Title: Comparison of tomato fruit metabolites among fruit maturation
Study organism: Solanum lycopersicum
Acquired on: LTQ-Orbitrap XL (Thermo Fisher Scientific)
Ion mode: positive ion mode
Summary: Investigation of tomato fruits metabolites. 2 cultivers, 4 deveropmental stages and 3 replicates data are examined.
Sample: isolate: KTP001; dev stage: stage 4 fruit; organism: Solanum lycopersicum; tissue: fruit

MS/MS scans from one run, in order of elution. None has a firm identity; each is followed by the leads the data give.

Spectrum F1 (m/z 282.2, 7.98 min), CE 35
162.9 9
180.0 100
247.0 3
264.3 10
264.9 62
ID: Best ion formula, uncertain: C11H24NO7+. This spectrum alone may not be enough to confirm it.

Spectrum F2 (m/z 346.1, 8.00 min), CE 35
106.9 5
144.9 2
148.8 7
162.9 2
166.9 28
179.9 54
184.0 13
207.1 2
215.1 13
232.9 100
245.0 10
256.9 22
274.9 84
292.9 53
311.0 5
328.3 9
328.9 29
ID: Best ion formula, uncertain: C15H24NO8+. This spectrum alone may not be enough to confirm it.

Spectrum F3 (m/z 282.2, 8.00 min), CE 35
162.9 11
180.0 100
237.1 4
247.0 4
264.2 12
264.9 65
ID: Best ion formula, uncertain: C11H24NO7+. This spectrum alone may not be enough to confirm it.

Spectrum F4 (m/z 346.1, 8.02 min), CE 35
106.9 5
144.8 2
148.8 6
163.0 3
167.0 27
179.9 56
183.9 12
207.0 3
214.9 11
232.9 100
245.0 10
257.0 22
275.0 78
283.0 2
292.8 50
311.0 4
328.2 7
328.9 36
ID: Best ion formula, uncertain: C15H24NO8+. This spectrum alone may not be enough to confirm it.

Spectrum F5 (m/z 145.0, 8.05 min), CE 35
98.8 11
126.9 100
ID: Best ion formula, uncertain: C6H9O4+. This spectrum alone may not be enough to confirm it.

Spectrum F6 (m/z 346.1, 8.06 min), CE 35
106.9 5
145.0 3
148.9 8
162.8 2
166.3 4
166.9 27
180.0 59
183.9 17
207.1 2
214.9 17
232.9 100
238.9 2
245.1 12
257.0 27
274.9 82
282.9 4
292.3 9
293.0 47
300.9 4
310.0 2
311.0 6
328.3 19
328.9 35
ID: Best ion formula, uncertain: C15H24NO8+. This spectrum alone may not be enough to confirm it.

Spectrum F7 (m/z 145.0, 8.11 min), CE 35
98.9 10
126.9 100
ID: Best ion formula, uncertain: C6H9O4+. This spectrum alone may not be enough to confirm it.

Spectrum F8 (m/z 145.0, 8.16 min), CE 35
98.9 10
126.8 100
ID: Best ion formula, uncertain: C6H9O4+. This spectrum alone may not be enough to confirm it.
